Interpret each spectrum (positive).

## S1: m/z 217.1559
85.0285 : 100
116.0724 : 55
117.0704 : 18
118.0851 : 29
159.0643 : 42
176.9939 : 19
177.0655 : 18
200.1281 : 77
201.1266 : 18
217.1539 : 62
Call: By mass alone: 85.0285 C4H5O2+. Formula: undetermined. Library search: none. Observed at 0.7 min.

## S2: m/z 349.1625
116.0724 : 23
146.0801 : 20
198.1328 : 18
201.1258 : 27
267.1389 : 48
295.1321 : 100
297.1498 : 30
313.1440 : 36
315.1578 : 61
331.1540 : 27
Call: Neutral losses: 3 H2O to 295.1321. Formula: undetermined. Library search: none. Observed at 0.8 min.

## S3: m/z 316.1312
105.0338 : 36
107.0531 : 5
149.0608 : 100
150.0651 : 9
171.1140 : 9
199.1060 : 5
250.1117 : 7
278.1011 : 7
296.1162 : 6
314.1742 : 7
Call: Ion C16H18N3O4+, likely [M+H]+ of C16H17N3O4; structure open. Confidence 0.76. Observed at 0.9 min.
Peaks: 105.0338 C7H5O+; 149.0608 C9H9O2+ loss of C7H9N3O2

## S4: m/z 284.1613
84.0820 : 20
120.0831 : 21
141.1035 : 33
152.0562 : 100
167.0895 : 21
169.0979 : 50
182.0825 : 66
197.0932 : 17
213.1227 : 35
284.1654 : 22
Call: By mass alone: 141.1035 C7H13N2O+, 84.0820 C5H10N+. Commonly read as 84.0820 (lysine or pipecolate immonium), though other structures fit. Formula: undetermined. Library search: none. Observed at 0.9 min.

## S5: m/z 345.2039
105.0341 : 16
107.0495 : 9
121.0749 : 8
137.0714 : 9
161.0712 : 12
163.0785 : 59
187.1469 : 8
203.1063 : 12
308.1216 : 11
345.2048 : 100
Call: Formula: undetermined. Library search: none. Observed at 1.0 min.

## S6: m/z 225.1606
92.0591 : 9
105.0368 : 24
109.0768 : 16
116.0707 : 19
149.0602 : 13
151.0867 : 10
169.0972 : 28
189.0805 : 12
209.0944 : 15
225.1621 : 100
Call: Tentative composition C12H21N2O2+. This ion alone may not settle the call. Observed at 1.3 min.

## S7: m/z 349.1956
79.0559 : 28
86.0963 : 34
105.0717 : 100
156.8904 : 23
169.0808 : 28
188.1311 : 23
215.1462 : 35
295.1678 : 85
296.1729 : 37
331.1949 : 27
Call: By mass alone: 86.0963 C5H12N+. Commonly read as 86.0963 (leucine or isoleucine immonium), though other structures fit. Formula: undetermined. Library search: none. Observed at 2.1 min.

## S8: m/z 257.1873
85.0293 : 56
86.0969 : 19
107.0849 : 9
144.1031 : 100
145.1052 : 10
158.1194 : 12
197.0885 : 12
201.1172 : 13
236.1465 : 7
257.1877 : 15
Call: Ion C13H25N2O3+, likely [M+H]+ of C13H24N2O3; structure open. Likely class: Carboxylic acids and derivatives. Confidence 0.84. Observed at 2.9 min.
Peaks: 85.0293 C4H5O2+ loss of C9H20N2O; 86.0969 C5H12N+ loss of C8H13NO3; 144.1031 C7H14NO2+ loss of C6H11NO; 158.1194 C8H16NO2+ loss of C5H9NO; 257.1877 precursor

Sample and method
Sample origin: Homo sapiens
Instrument: maXis
Preparation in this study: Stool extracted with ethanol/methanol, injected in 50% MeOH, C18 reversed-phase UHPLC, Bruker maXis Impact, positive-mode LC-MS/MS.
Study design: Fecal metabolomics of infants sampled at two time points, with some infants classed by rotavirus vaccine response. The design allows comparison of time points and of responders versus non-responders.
Sample: material: stool; clinical group: rotavirus vaccine non-responder; extract: ethanol extraction; recent antibiotic use: <6 months
Study: CMI - UVA Fecal Metabolomics 10.11.2018
Tags: CMI, GNPS, Fecal, Metabolomics
Accession: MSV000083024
